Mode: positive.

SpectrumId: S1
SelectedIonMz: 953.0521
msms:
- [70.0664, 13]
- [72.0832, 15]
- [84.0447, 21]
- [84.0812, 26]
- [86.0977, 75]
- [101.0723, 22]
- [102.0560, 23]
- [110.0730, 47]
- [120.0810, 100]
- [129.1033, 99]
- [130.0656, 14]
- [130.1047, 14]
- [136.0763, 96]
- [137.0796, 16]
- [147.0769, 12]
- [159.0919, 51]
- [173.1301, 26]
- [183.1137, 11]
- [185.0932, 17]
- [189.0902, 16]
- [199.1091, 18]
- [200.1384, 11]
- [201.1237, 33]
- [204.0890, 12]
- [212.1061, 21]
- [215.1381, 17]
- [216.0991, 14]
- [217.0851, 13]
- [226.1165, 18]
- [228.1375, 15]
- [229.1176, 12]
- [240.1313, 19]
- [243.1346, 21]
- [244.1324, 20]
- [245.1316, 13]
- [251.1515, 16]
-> Low-mass fragments fit 159.0919 C10H11N2+, 147.0769 C5H11N2O3+, 130.0656 C9H8N+, 102.0560 C4H8NO2+, 101.0723 C4H9N2O+, 86.0977 C5H12N+, 84.0812 C5H10N+, 84.0447 C4H6NO+. Often a marker: 159.0919 (tryptophan immonium), 86.0977 (leucine or isoleucine immonium), 84.0812 (lysine or pipecolate immonium); isomers are possible. RT = 302 s

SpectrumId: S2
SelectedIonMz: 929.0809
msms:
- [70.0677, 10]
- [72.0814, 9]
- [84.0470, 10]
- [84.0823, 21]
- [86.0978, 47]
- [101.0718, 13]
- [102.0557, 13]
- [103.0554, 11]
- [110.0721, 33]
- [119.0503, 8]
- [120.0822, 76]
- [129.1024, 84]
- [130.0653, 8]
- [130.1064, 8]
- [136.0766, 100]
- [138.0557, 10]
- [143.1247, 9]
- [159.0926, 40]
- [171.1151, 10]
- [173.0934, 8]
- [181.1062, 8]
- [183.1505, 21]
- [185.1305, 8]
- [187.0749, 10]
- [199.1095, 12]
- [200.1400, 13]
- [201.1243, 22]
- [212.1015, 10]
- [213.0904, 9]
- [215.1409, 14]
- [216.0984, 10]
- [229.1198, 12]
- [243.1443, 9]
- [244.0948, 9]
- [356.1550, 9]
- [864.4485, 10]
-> Low-mass fragments fit 159.0926 C10H11N2+, 138.0557 C7H8NO2+, 130.0653 C9H8N+, 103.0554 C8H7+, 102.0557 C4H8NO2+, 101.0718 C4H9N2O+, 72.0814 C4H10N+. Often a marker: 159.0926 (tryptophan immonium); isomers are possible. RT = 303 s

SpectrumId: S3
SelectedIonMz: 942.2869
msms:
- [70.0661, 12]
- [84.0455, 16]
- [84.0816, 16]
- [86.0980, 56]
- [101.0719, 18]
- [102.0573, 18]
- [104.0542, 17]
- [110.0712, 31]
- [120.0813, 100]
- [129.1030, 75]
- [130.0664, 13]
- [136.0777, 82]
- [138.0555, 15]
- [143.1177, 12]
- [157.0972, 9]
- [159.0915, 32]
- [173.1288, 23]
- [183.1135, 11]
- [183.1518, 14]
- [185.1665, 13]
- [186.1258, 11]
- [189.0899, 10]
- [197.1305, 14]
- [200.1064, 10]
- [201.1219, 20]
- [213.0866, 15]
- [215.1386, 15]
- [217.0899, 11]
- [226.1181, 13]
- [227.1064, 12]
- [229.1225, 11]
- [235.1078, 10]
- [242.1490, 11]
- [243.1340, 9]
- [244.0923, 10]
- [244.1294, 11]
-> Low-mass fragments fit 130.0664 C9H8N+, 110.0712 C5H8N3+, 101.0719 C4H9N2O+, 84.0816 C5H10N+, 84.0455 C4H6NO+, 70.0661 C4H8N+. Often a marker: 110.0712 (histidine immonium), 84.0816 (lysine or pipecolate immonium), 84.0455 (glutamate or glutamine fragment); isomers are possible. RT = 303 s

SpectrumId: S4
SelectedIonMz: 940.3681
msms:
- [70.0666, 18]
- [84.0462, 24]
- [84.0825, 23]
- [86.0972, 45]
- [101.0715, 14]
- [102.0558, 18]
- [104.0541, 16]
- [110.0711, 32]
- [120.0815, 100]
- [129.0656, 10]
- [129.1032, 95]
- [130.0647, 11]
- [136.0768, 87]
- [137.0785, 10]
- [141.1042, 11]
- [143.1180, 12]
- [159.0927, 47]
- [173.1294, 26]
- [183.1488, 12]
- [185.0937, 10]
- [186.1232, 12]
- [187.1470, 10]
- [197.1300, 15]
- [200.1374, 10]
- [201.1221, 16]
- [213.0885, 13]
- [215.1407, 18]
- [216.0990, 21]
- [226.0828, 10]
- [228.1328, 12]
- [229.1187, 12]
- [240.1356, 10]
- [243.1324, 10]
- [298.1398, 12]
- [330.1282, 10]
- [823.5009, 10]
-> Low-mass fragments fit 159.0927 C10H11N2+, 129.0656 C5H9N2O2+, 110.0711 C5H8N3+, 102.0558 C4H8NO2+, 101.0715 C4H9N2O+, 86.0972 C5H12N+. Often a marker: 159.0927 (tryptophan immonium), 110.0711 (histidine immonium), 86.0972 (leucine or isoleucine immonium); isomers are possible. RT = 304 s

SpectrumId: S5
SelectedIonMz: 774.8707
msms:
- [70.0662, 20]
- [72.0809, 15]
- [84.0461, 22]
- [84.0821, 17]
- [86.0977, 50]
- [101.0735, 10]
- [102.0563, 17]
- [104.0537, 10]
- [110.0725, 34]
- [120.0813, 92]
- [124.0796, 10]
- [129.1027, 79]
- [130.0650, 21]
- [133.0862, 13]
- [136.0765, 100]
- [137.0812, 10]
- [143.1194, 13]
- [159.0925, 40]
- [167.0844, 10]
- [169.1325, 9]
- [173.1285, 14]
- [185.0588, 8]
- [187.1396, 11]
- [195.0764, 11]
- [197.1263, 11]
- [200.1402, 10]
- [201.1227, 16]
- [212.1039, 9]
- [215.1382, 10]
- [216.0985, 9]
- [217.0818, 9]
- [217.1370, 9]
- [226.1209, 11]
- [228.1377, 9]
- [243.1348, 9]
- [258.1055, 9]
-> Low-mass fragments fit 159.0925 C10H11N2+, 143.1194 C7H15N2O+, 130.0650 C9H8N+, 102.0563 C4H8NO2+, 86.0977 C5H12N+, 72.0809 C4H10N+, 70.0662 C4H8N+. Often a marker: 159.0925 (tryptophan immonium), 130.0650 (indole methylene), 86.0977 (leucine or isoleucine immonium); isomers are possible. RT = 305 s

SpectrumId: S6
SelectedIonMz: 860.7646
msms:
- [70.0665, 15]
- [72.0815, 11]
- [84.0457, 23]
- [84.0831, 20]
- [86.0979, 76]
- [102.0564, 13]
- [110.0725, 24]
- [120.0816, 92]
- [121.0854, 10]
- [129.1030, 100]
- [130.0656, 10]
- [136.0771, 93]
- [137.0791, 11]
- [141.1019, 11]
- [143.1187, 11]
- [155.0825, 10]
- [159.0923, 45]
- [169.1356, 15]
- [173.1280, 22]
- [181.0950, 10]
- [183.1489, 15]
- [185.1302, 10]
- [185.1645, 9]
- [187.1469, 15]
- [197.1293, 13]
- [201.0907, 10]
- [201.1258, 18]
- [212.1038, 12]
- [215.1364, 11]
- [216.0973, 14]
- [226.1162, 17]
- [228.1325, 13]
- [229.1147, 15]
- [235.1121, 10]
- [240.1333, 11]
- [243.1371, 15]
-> Low-mass fragments fit 159.0923 C10H11N2+, 155.0825 C7H11N2O2+, 143.1187 C7H15N2O+, 130.0656 C9H8N+, 84.0457 C4H6NO+, 72.0815 C4H10N+. Often a marker: 159.0923 (tryptophan immonium), 84.0457 (glutamate or glutamine fragment); isomers are possible. RT = 305 s

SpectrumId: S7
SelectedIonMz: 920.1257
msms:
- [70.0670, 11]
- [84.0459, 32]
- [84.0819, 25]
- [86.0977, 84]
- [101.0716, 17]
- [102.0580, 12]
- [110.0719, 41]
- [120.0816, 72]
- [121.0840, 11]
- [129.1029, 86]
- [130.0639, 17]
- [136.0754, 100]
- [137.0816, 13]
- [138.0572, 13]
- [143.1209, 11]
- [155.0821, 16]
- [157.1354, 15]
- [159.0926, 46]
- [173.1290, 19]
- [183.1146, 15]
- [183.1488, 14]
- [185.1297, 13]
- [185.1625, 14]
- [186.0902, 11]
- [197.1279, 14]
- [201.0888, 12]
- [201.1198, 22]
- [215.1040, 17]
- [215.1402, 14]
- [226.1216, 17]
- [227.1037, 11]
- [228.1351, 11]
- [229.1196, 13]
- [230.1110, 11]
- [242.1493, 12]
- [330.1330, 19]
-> Low-mass fragments fit 159.0926 C10H11N2+, 101.0716 C4H9N2O+, 86.0977 C5H12N+, 84.0819 C5H10N+. Often a marker: 159.0926 (tryptophan immonium), 86.0977 (leucine or isoleucine immonium), 84.0819 (lysine or pipecolate immonium); isomers are possible. RT = 306 s

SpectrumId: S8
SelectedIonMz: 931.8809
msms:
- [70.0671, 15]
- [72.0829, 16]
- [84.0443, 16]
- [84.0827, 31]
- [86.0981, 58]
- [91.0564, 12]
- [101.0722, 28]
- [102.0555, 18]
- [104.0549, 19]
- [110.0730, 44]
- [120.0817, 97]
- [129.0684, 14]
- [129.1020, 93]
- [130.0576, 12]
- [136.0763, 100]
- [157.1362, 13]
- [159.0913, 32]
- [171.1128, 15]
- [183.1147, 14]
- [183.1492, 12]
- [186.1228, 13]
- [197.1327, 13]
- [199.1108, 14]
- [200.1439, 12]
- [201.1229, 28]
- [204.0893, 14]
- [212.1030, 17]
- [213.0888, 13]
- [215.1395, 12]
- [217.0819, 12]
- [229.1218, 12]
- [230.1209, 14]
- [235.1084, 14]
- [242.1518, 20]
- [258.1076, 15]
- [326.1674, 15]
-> Low-mass fragments fit 102.0555 C4H8NO2+, 101.0722 C4H9N2O+, 84.0443 C4H6NO+. Often a marker: 84.0443 (glutamate or glutamine fragment); isomers are possible. RT = 306 s

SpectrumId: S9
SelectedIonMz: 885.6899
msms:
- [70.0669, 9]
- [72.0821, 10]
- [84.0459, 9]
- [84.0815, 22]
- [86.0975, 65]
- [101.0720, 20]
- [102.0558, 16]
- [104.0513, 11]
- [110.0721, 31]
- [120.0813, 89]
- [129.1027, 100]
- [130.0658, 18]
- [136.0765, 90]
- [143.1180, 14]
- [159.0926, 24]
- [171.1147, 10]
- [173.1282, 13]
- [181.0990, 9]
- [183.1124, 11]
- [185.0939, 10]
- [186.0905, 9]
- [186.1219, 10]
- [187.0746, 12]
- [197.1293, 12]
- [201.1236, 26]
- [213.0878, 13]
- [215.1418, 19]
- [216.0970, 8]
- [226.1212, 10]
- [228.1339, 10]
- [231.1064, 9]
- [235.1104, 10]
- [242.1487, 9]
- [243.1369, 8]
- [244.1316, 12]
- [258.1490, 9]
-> Low-mass fragments fit 159.0926 C10H11N2+, 130.0658 C9H8N+, 102.0558 C4H8NO2+, 101.0720 C4H9N2O+, 86.0975 C5H12N+, 84.0815 C5H10N+. Often a marker: 159.0926 (tryptophan immonium), 130.0658 (indole methylene), 86.0975 (leucine or isoleucine immonium); isomers are possible. RT = 307 s

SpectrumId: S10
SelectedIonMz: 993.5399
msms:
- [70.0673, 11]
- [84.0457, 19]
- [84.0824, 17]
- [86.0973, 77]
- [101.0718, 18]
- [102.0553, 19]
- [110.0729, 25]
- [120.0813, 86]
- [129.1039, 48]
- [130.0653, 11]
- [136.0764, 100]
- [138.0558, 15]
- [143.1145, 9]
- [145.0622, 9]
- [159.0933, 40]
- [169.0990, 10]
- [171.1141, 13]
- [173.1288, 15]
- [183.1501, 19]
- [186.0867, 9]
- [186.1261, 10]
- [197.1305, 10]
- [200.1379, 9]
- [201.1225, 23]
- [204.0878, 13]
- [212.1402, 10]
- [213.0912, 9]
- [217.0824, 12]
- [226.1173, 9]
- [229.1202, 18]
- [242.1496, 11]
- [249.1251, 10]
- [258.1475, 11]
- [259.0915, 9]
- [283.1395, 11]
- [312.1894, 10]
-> Low-mass fragments fit 138.0558 C7H8NO2+, 130.0653 C9H8N+, 102.0553 C4H8NO2+, 101.0718 C4H9N2O+, 86.0973 C5H12N+, 84.0457 C4H6NO+. Often a marker: 86.0973 (leucine or isoleucine immonium), 84.0457 (glutamate or glutamine fragment); isomers are possible. RT = 307 s

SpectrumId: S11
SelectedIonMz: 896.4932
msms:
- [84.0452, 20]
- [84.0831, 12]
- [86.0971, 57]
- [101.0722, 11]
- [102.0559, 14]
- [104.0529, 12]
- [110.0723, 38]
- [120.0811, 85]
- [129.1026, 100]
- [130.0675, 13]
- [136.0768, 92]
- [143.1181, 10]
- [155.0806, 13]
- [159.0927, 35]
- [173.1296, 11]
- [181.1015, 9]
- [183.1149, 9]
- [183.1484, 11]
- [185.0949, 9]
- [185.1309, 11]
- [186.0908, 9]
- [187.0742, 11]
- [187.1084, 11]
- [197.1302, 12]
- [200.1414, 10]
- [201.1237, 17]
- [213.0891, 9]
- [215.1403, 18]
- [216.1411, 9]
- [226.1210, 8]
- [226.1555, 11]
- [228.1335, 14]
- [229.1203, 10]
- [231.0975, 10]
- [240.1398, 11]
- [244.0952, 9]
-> Low-mass fragments fit 159.0927 C10H11N2+, 102.0559 C4H8NO2+, 101.0722 C4H9N2O+, 86.0971 C5H12N+, 84.0452 C4H6NO+. Often a marker: 159.0927 (tryptophan immonium), 86.0971 (leucine or isoleucine immonium), 84.0452 (glutamate or glutamine fragment); isomers are possible. RT = 308 s

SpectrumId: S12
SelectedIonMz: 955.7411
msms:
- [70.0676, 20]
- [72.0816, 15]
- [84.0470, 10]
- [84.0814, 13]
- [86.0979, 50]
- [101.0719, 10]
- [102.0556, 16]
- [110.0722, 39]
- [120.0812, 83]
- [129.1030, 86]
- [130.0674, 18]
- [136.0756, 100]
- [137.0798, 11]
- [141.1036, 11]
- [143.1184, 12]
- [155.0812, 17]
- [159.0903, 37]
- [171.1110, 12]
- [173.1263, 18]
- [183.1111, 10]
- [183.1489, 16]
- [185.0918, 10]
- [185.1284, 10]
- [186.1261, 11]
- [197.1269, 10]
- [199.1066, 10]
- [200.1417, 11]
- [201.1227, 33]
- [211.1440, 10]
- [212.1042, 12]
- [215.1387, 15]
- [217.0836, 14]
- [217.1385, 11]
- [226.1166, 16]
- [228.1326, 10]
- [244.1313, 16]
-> Low-mass fragments fit 141.1036 C7H13N2O+, 102.0556 C4H8NO2+, 101.0719 C4H9N2O+, 84.0814 C5H10N+, 72.0816 C4H10N+. RT = 308 s

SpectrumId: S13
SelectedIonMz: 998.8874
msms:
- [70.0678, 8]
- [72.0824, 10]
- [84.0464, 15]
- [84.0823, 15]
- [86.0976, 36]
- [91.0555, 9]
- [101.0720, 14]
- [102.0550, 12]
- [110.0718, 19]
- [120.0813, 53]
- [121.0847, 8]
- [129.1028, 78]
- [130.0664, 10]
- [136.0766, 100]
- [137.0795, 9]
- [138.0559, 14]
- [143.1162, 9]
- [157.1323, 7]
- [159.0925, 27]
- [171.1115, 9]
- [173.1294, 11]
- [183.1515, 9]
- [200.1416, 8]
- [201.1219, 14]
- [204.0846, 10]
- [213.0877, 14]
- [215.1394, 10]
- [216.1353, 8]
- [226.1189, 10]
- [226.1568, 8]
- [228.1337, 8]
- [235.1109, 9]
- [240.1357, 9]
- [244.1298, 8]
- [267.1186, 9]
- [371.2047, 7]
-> Low-mass fragments fit 159.0925 C10H11N2+, 138.0559 C7H8NO2+, 130.0664 C9H8N+, 110.0718 C5H8N3+, 102.0550 C4H8NO2+, 101.0720 C4H9N2O+, 91.0555 C7H7+, 86.0976 C5H12N+. Often a marker: 159.0925 (tryptophan immonium), 110.0718 (histidine immonium), 86.0976 (leucine or isoleucine immonium); isomers are possible. RT = 313 s

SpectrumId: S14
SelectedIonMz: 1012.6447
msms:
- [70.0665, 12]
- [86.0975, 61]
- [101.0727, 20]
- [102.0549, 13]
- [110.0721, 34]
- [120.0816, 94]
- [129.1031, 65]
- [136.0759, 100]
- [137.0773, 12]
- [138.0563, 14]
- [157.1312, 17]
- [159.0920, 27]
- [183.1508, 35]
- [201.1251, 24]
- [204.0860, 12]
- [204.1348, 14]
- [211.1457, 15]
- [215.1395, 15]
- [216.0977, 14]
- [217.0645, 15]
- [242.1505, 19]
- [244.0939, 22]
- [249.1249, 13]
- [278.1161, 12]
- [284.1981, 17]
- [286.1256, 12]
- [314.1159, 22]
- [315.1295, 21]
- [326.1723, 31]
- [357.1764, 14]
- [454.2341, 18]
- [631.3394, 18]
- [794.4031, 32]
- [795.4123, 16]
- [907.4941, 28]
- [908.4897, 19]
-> Low-mass fragments fit 159.0920 C10H11N2+, 138.0563 C7H8NO2+, 102.0549 C4H8NO2+, 86.0975 C5H12N+. Often a marker: 159.0920 (tryptophan immonium), 86.0975 (leucine or isoleucine immonium); isomers are possible. RT = 313 s

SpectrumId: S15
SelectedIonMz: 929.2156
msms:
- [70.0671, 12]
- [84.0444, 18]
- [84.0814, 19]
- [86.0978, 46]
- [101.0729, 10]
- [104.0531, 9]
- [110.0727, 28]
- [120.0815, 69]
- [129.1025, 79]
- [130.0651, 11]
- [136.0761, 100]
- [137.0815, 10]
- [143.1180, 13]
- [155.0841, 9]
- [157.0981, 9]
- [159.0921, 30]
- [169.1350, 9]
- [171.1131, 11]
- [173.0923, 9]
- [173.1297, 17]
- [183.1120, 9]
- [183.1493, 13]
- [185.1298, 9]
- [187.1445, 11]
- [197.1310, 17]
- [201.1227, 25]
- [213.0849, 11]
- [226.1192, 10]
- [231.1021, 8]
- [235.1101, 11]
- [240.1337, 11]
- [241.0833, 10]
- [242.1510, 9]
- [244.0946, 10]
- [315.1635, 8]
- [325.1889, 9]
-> Low-mass fragments fit 173.0923 C7H13N2O3+, 169.1350 C9H17N2O+, 159.0921 C10H11N2+, 157.0981 C7H13N2O2+, 130.0651 C9H8N+, 84.0814 C5H10N+, 84.0444 C4H6NO+. Often a marker: 159.0921 (tryptophan immonium), 84.0814 (lysine or pipecolate immonium), 84.0444 (glutamate or glutamine fragment); isomers are possible. RT = 313 s

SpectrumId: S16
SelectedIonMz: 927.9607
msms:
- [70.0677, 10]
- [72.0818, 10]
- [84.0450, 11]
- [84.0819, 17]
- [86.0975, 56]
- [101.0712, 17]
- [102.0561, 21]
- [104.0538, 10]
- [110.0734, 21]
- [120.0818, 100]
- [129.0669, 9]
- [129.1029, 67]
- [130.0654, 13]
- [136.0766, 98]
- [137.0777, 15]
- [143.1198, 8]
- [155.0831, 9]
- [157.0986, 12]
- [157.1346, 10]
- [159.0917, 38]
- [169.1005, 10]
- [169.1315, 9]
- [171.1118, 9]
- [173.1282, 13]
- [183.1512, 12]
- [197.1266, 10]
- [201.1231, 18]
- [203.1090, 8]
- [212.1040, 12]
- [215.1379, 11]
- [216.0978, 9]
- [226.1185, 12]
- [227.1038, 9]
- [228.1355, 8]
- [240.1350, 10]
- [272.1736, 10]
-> Low-mass fragments fit 159.0917 C10H11N2+, 157.1346 C8H17N2O+, 130.0654 C9H8N+, 102.0561 C4H8NO2+, 101.0712 C4H9N2O+, 86.0975 C5H12N+, 84.0819 C5H10N+, 84.0450 C4H6NO+, 72.0818 C4H10N+. Often a marker: 159.0917 (tryptophan immonium), 86.0975 (leucine or isoleucine immonium), 84.0819 (lysine or pipecolate immonium); isomers are possible. RT = 313 s

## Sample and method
Organism: Homo sapiens
Acquired on: impact
This injection: clinical group: inflammatory bowel disease; material: intestinal biopsy
